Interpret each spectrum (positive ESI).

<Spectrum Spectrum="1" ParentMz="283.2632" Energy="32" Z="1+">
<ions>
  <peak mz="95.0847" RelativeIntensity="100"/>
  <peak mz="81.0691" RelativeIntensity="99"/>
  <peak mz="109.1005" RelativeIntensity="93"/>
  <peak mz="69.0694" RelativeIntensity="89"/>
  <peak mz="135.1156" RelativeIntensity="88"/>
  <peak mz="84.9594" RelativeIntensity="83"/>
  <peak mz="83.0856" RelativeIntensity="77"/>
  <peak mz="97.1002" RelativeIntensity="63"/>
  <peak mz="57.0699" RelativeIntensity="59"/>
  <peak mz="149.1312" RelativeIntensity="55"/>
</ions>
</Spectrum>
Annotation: Ion C18H35O2+, likely [M+H]+ of C18H34O2; structure open. The spectrum may be mixed. Elutes at 15.2 min.
Assigned peaks: 57.0699 C4H9+; 69.0694 C5H9+; 81.0691 C6H9+; 83.0856 C6H11+; 95.0847 C7H11+; 109.1005 C8H13+

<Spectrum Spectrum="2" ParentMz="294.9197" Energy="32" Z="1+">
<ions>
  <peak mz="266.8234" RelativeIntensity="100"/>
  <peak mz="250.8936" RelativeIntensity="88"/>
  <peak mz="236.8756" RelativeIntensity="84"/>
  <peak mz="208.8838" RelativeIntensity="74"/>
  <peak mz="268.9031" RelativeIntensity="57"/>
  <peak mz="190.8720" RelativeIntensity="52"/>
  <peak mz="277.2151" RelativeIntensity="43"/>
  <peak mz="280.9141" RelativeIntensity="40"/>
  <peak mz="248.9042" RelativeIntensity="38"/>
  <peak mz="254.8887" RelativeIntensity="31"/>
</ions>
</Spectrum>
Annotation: Likely inorganic or metal-containing ion. The spectrum may be mixed. Elutes at 15.2 min.

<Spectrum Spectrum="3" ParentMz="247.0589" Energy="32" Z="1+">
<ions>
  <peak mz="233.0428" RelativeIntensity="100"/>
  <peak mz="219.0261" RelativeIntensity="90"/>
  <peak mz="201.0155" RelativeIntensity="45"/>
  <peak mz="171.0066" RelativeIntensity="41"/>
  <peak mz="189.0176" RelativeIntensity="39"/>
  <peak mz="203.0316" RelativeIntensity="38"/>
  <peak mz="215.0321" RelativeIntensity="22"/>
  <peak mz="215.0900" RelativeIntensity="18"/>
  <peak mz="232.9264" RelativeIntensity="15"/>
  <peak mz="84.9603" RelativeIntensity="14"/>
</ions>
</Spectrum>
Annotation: Mass differences fit CH4O to 215.0321. Formula: undetermined. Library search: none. Elutes at 15.1 min.

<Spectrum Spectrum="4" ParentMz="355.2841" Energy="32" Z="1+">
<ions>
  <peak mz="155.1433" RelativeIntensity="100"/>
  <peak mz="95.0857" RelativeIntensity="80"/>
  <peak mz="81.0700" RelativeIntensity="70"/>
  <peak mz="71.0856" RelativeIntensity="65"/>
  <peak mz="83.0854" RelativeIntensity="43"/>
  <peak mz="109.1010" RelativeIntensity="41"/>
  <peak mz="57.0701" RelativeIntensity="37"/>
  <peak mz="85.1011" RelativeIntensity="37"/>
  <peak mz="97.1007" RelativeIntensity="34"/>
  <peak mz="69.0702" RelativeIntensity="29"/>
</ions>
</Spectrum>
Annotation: Formula candidates: C21H39O4+, score 0.83. Top candidate: [M+H]+ of C21H38O4. Under C21H39O4+: fragments: 155.1433 C10H19O+, 109.1010 C8H13+, 97.1007 C7H13+, 95.0857 C7H11+, 85.1011 C6H13+, 83.0854 C6H11+, 81.0700 C6H9+, 71.0856 C5H11+, 69.0702 C5H9+, 57.0701 C4H9+. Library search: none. Elutes at 15.1 min.

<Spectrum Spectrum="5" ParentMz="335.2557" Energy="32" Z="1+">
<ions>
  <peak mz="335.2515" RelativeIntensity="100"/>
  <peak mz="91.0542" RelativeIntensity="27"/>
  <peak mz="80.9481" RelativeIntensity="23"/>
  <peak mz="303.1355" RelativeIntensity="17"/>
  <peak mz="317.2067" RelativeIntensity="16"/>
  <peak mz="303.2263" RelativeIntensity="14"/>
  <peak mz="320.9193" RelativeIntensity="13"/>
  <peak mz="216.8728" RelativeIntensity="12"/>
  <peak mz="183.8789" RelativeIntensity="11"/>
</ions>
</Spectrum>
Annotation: The ion is C19H36NaO3+. Another ion of the same compound would help confirm this. The spectrum may be mixed. Elutes at 15.2 min.

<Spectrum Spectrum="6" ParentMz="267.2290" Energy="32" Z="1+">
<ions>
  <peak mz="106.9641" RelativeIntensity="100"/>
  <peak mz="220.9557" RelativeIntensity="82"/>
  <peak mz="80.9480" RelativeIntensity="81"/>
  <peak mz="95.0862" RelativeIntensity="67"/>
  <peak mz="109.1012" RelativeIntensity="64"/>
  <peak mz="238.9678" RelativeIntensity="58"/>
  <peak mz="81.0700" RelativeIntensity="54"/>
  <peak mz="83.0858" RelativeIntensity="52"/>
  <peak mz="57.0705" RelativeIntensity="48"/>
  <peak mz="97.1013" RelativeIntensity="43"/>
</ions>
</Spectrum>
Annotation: Low-mass fragments fit 57.0705 C4H9+. Formula: undetermined. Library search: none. The spectrum may be mixed. Elutes at 15.2 min.

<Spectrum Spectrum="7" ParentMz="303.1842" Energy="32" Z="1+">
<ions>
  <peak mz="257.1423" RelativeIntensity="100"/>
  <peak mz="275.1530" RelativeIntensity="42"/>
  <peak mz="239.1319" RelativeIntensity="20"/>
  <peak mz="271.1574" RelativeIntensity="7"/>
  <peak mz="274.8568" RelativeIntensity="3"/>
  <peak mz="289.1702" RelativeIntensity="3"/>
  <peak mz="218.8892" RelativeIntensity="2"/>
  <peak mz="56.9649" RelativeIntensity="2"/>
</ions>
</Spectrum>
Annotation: Likely metal adduct ion. Elutes at 15.1 min.

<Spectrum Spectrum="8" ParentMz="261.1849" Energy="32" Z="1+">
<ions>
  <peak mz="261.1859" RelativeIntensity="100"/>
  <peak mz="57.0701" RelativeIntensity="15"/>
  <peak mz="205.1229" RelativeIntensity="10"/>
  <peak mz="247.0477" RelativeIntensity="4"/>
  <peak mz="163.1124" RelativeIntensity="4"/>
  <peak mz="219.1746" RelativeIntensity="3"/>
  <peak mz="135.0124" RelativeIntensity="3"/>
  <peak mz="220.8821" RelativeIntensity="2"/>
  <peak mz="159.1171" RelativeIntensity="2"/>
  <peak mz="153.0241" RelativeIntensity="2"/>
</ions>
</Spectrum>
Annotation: Ion C17H25O2+, likely [M+H]+ of C17H24O2; structure open. The spectrum may be mixed. Elutes at 15.1 min.
Assigned peaks: 57.0701 C4H9+; 159.1171 C12H15+; 163.1124 C11H15O+; 205.1229 C13H17O2+; 219.1746 C15H23O+; 261.1859 precursor

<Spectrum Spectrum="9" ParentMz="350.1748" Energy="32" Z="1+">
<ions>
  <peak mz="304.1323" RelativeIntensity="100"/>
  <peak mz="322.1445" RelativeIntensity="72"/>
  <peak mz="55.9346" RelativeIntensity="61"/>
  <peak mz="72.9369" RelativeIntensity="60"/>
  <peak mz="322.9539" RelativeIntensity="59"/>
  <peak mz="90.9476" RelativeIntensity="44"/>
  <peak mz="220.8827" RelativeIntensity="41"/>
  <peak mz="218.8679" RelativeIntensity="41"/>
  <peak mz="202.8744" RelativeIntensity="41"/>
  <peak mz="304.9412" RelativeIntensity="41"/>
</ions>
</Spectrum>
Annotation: Likely iron adduct ion: FeC15H34O5+. Elutes at 15.1 min.

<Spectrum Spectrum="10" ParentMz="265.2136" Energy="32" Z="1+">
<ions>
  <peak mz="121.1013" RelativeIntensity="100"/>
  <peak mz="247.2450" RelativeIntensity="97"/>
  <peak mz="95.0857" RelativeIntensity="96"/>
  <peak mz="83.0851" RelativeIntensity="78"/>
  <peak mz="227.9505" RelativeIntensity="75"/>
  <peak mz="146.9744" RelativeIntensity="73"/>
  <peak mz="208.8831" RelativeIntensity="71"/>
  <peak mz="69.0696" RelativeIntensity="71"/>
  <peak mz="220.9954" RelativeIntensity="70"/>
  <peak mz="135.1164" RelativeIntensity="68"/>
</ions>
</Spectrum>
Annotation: Low-mass fragments fit 83.0851 C6H11+, 69.0696 C5H9+. Formula: undetermined. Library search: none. The spectrum may be mixed. Elutes at 15.2 min.

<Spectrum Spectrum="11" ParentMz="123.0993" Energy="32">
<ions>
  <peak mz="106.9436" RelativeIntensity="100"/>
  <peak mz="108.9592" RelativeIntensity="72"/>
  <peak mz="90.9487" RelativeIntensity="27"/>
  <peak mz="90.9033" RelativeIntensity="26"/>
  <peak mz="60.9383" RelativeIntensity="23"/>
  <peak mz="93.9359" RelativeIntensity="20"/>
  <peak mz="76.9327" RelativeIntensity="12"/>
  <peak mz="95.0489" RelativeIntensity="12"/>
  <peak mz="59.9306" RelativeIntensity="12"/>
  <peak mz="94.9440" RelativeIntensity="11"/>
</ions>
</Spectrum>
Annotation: Formula: undetermined. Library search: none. The spectrum may be mixed. Elutes at 15.1 min.

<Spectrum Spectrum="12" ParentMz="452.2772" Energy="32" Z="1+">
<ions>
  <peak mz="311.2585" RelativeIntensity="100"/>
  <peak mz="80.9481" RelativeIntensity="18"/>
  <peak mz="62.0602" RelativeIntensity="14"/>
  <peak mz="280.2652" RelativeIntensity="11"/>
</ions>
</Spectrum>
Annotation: Ion C21H43NO7P+, likely [M+H]+ of C21H42NO7P; structure open. Class: Glycerophospholipids. Elutes at 15.2 min.
Assigned peaks: 62.0602 C2H8NO+; 311.2585 C19H35O3+

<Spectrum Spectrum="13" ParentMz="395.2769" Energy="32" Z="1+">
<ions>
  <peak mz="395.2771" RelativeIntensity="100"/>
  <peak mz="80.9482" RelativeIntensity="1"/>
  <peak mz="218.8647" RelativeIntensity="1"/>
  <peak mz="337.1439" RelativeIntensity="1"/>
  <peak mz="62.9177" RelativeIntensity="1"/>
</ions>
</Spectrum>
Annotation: Best ion formula, uncertain: C21H40NaO5+. Another ion of the same compound would help confirm this. Elutes at 15.1 min.

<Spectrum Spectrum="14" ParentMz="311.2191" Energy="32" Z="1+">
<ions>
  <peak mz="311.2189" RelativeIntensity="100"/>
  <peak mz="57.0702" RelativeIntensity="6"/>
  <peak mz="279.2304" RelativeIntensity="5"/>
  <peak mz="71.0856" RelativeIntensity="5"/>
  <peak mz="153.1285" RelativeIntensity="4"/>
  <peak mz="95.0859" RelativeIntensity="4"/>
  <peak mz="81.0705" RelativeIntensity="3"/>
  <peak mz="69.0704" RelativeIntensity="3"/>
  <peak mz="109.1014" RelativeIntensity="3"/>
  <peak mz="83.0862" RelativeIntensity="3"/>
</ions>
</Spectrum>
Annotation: Best ion formula, uncertain: C16H32NaO4+. A better scan would help confirm this. Elutes at 15.2 min.
Assigned peaks: 57.0702 C4H9+; 69.0704 C5H9+; 71.0856 C5H11+; 81.0705 C6H9+; 83.0862 C6H11+; 95.0859 C7H11+; 109.1014 C8H13+; 311.2189 precursor

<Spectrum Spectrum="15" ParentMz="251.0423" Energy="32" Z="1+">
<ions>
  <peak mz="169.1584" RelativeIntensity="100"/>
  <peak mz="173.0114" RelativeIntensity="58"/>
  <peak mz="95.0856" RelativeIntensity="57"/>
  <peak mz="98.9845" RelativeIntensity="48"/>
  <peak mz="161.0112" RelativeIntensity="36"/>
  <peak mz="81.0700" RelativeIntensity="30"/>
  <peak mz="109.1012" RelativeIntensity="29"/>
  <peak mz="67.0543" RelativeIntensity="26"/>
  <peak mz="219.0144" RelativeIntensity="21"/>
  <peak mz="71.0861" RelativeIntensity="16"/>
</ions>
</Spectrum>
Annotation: Low-mass fragments fit 71.0861 C5H11+, 67.0543 C5H7+. Formula: undetermined. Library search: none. The spectrum may be mixed. Elutes at 15.1 min.

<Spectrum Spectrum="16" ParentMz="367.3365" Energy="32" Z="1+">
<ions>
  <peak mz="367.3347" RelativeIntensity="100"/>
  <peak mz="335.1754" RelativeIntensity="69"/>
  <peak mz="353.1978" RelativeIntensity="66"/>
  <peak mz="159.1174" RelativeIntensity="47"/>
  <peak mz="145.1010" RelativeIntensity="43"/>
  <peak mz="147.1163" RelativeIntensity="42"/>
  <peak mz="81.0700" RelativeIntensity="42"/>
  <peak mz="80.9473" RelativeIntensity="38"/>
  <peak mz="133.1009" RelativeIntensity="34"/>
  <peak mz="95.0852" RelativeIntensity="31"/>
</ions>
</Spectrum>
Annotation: The ion is C27H43+. Class: Steroids and steroid derivatives. A better scan would help confirm this. The spectrum may be mixed. Elutes at 15.2 min.
Assigned peaks: 81.0700 C6H9+; 95.0852 C7H11+; 133.1009 C10H13+; 145.1010 C11H13+; 147.1163 C11H15+; 159.1174 C12H15+; 367.3347 precursor
Chance of each structure for C27H46O2 [M+H-2H2O]+: 4beta-hydroxy-cholesterol (LMST01010014), CC(C)CCCC(C)C1CCC2C3CC=C4C(O)C(O)CCC4(C)C3CCC12C (20%); 25-Hydroxycholesterol, CC(CCCC(C)(C)O)C1CCC2C3CC=C4CC(O)CCC4(C)C3CCC12C (9%); 7alpha-Hydroxycholesterol, CC(C)CCCC(C)C1CCC2C3C(O)C=C4CC(O)CCC4(C)C3CCC12C (9%); cholest-5-ene-3beta,24-diol, CC(C)C(O)CCC(C)C1CCC2C3CC=C4CC(O)CCC4(C)C3CCC12C (8%); 20S-Hydroxycholesterol, CC(C)CCCC(C)(O)C1CCC2C3CC=C4CC(O)CCC4(C)C3CCC21C (5%); something else (49%)

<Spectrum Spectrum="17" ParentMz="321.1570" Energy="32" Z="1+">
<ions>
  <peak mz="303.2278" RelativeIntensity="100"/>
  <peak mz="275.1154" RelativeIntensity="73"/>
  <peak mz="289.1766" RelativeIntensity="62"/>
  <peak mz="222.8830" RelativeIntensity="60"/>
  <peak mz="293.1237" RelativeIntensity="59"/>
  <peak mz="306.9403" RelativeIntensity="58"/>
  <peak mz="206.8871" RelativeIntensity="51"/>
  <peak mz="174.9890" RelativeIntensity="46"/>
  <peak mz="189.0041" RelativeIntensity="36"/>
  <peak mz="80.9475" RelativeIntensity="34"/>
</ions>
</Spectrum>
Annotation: Mass differences fit C2H6O to 275.1154. Formula: undetermined. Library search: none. The spectrum may be mixed. Elutes at 15.2 min.

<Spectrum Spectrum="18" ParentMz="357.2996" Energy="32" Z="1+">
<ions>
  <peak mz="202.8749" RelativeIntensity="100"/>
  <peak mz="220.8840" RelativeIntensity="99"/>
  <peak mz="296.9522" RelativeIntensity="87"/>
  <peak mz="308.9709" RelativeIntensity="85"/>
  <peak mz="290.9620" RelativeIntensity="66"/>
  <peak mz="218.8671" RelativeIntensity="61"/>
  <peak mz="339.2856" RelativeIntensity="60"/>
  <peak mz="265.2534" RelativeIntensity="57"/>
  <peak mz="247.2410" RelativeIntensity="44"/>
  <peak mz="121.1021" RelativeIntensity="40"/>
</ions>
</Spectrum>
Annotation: Best ion formula, uncertain: C21H41O4+. Some main peaks are unassigned, so the spectrum may be mixed. The spectrum may be mixed. Elutes at 15.1 min.

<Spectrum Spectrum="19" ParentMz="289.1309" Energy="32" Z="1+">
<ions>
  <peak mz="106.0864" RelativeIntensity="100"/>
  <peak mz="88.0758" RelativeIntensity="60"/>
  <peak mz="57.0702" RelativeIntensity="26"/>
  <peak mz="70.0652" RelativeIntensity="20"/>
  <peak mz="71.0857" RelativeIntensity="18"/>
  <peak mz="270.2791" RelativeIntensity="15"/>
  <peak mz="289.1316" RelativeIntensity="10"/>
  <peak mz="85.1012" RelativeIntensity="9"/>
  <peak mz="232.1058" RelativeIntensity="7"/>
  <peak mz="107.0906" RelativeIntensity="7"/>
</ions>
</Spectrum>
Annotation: Formula candidates: C12H22N2O4P+, score 0.67. Top candidate: [M+H]+ of C12H21N2O4P. Under C12H22N2O4P+: fragments: 88.0758 C4H10NO+, 85.1012 C6H13+, 71.0857 C5H11+, 70.0652 C4H8N+, 57.0702 C4H9+. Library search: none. The spectrum may be mixed. Elutes at 15.1 min.

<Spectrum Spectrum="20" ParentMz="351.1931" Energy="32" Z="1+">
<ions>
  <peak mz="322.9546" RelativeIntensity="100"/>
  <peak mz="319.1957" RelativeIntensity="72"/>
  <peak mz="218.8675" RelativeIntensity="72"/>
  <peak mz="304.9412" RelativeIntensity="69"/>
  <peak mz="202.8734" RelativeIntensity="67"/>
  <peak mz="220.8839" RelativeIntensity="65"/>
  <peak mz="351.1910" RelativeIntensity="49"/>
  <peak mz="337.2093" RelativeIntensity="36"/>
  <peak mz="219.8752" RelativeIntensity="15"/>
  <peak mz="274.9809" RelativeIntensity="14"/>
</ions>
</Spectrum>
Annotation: Best ion formula, uncertain: C21H28NaO3+. Another ion of the same compound would help confirm this. Some main peaks are unassigned, so the spectrum may be mixed. The spectrum may be mixed. Elutes at 15.2 min.

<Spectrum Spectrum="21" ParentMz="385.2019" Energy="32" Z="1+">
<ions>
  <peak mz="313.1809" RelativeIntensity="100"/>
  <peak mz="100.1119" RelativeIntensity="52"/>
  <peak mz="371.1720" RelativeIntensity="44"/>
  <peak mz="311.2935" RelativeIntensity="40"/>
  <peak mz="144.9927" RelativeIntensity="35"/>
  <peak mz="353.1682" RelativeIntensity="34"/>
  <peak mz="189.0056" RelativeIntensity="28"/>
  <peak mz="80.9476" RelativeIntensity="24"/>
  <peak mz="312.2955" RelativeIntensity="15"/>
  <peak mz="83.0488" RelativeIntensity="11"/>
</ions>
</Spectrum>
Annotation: Low-mass fragments fit 100.1119 C6H14N+, 83.0488 C5H7O+. Formula: undetermined. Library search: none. Elutes at 15.1 min.

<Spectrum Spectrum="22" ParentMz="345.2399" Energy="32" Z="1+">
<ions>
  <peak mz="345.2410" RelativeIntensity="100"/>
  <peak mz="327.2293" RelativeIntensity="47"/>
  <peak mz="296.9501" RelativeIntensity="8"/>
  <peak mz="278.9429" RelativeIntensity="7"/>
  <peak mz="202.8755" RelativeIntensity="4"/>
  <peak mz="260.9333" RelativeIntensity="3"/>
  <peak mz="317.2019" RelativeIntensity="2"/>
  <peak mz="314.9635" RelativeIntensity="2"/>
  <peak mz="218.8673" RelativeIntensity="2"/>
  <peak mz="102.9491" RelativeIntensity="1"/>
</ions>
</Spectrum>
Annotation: Mass differences fit H2O to 327.2293. Formula candidates: C20H34NaO3+, score 0.23. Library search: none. Elutes at 15.2 min.

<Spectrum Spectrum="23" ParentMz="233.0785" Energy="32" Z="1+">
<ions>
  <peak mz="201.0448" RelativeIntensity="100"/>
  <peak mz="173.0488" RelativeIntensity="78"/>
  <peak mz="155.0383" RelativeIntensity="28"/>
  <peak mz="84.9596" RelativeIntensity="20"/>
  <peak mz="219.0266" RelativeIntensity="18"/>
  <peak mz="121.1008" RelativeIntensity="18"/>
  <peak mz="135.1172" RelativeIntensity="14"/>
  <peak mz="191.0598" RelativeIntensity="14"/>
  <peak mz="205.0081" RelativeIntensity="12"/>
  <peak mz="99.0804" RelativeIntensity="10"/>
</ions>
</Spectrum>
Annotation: Best ion formula, uncertain: C11H14NaO4+. This spectrum alone may not be enough to confirm it. Some main peaks are unassigned, so the spectrum may be mixed. The spectrum may be mixed. Elutes at 15.2 min.

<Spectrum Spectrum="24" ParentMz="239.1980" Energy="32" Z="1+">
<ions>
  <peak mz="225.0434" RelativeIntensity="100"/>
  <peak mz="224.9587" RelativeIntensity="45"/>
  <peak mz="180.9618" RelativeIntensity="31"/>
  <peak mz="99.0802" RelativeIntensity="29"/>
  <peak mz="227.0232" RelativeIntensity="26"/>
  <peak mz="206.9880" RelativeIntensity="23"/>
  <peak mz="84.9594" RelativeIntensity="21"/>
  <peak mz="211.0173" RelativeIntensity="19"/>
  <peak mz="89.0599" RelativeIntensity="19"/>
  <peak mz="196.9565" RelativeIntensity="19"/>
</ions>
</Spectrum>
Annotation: Low-mass fragments fit 89.0599 C4H9O2+. Commonly read as 89.0599 (polyethylene glycol unit), though other structures fit. Formula: undetermined. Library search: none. The spectrum may be mixed. Elutes at 15.2 min.

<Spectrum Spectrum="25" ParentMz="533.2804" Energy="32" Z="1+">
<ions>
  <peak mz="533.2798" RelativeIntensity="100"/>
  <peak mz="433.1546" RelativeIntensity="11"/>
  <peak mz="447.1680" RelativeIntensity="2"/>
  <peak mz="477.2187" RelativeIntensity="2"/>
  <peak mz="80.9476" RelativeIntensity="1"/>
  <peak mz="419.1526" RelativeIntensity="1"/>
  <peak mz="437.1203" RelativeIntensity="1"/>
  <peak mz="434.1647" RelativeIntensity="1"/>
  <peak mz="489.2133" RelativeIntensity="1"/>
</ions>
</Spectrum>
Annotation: Ion C35H37N2O3+, likely [M+H]+ of C35H36N2O3; structure open. Class: Benzopyrans. Elutes at 15.1 min.
Assigned peaks: 433.1546 C28H21N2O3+; 477.2187 C31H29N2O3+; 533.2798 precursor
Chance of each structure for C35H36N2O3 [M+H]+: 2-Anilino-3-methyl-6-(dibutylamino)fluoran, CCCCN(CCCC)c1ccc2c(c1)Oc1cc(C)c(Nc3ccccc3)cc1C21OC(=O)c2ccccc21 (30%); CCCCN(CCCC)c1ccc2c(c1)Oc1cc(Nc3ccccc3)c(C)cc1C21OC(=O)c2ccccc21 (5%); CCCCN(CCCC)c1ccc2c(c1)C1(OC(=O)c3ccccc31)c1cc(Nc3ccccc3)c(C)cc1O2 (3%); something else (62%)

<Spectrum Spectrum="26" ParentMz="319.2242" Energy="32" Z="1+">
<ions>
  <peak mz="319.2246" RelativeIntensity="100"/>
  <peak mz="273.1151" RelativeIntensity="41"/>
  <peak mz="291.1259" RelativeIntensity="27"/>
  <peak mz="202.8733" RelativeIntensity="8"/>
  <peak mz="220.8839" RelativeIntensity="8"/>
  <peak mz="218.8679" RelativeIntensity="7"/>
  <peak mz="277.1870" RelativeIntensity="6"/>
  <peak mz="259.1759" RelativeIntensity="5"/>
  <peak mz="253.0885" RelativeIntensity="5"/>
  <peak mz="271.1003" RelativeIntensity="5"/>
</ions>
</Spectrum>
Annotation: The ion is C18H32NaO3+. Another ion of the same compound would help confirm this. Elutes at 15.1 min.

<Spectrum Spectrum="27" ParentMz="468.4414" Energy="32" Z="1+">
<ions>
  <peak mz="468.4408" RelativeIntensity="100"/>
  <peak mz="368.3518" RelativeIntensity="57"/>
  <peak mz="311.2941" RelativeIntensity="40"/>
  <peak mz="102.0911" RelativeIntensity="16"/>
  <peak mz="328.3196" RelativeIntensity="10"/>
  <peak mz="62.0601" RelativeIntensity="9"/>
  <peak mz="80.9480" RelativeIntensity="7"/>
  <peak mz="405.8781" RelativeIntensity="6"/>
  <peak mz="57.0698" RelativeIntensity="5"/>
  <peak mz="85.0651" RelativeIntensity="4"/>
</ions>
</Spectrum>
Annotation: [M+H]+ of C29H57NO3; probably CCCCCCCCCCCCCCCCCC(=O)OCCN1C(C)(C)CC(O)CC1(C)C or a near isomer. Class: Fatty Acyls. Elutes at 15.2 min.
Assigned peaks: 57.0698 C4H9+; 62.0601 C2H8NO+; 85.0651 C5H9O+; 102.0911 C5H12NO+; 311.2941 C20H39O2+; 368.3518 C23H46NO2+; 468.4408 precursor
Chance of each structure for C29H57NO3 [M+H]+: CCCCCCCCCCCCCCCCCC(=O)OCCN1C(C)(C)CC(O)CC1(C)C (71%); something else (29%)

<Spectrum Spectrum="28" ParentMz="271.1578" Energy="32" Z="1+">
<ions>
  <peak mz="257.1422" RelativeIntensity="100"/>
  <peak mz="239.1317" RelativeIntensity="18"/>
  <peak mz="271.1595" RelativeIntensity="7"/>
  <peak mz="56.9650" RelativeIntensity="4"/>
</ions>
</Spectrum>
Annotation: Likely calcium adduct ion: CaC13H27O3+. Elutes at 15.1 min.

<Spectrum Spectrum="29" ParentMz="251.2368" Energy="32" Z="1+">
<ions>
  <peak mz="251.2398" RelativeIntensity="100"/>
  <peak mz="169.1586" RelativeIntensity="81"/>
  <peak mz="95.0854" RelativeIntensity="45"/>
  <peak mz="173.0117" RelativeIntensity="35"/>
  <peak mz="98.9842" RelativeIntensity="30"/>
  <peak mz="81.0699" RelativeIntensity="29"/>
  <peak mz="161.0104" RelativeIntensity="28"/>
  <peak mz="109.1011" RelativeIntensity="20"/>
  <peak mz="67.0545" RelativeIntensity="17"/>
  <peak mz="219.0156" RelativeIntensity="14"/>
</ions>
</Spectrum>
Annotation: Low-mass fragments fit 169.1586 C11H21O+, 109.1011 C8H13+, 95.0854 C7H11+, 81.0699 C6H9+, 67.0545 C5H7+. Formula: undetermined. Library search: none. The spectrum may be mixed. Elutes at 15.1 min.

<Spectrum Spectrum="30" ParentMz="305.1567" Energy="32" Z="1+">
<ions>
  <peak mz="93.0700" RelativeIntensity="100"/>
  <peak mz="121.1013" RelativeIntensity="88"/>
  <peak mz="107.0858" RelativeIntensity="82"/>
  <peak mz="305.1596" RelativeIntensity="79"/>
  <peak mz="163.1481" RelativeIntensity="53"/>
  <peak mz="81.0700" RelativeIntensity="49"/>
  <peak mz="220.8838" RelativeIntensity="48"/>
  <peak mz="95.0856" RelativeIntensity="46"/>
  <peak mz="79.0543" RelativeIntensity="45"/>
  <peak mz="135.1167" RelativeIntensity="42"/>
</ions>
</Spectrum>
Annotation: Best ion formula, uncertain: C18H25O2S+. A better scan would help confirm this. The spectrum may be mixed. Elutes at 15.2 min.
Assigned peaks: 79.0543 C6H7+; 81.0700 C6H9+; 93.0700 C7H9+; 95.0856 C7H11+; 107.0858 C8H11+; 121.1013 C9H13+; 135.1167 C10H15+; 163.1481 C12H19+; 305.1596 precursor

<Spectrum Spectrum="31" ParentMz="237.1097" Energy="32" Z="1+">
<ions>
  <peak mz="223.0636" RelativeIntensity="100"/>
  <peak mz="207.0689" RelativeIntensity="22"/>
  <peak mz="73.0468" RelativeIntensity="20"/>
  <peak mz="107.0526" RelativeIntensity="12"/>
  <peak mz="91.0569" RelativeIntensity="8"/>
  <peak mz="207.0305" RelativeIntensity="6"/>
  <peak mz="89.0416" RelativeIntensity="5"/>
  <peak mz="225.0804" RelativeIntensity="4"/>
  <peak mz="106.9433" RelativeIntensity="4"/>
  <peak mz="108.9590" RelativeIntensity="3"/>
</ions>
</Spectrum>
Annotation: Likely siloxane background ion. The spectrum may be mixed. Elutes at 15.1 min.

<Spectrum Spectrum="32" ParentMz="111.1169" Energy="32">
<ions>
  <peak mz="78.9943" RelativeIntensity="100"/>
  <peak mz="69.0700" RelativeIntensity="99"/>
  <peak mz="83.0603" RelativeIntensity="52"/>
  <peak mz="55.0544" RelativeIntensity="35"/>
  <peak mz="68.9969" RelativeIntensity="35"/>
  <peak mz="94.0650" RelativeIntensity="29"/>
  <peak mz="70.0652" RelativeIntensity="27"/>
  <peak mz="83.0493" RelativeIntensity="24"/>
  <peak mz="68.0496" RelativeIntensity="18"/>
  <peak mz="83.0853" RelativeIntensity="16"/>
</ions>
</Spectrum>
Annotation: Mass differences fit C2H4 to 83.0853, C3H6 to 69.0700, C4H8 to 55.0544. Low-mass fragments fit 83.0853 C6H11+, 69.0700 C5H9+, 55.0544 C4H7+. Formula: undetermined. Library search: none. Elutes at 15.1 min.

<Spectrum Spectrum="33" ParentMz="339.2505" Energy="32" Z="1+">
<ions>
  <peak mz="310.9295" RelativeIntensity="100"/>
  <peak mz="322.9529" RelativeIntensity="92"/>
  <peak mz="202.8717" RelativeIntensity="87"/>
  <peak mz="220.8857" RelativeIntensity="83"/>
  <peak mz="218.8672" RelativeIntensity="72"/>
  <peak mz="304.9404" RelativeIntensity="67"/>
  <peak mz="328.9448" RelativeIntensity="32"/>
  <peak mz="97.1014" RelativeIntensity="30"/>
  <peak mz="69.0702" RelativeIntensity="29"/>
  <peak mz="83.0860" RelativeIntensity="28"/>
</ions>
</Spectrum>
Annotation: Best ion formula, uncertain: C18H36NaO4+. Possibly formed in the source. Some main peaks are unassigned, so the spectrum may be mixed. The spectrum may be mixed. Elutes at 15.1 min.

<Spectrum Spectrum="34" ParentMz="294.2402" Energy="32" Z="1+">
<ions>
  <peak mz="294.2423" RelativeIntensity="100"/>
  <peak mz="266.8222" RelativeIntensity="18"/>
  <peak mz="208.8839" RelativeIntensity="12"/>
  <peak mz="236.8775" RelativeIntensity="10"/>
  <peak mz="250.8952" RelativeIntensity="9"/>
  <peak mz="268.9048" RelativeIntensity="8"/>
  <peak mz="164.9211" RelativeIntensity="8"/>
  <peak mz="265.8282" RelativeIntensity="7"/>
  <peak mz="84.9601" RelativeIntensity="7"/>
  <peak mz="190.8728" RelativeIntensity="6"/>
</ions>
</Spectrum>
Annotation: The ion is C16H33NNaO2+. Another ion of the same compound would help confirm this. Elutes at 15.2 min.

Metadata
Organism or sample type: Homo sapiens
Instrument: Thermo Q Exactive HF-X Orbitrap
Run details: birth outcome: Not-live birth; material: seminal plasma; clinical group: normal semen quality; seminal quality: NSQ; chromatography: Reversed phase; Acquity UPLC HSS T3 C18 (100 x 2.1mm, 1.8um)
Title: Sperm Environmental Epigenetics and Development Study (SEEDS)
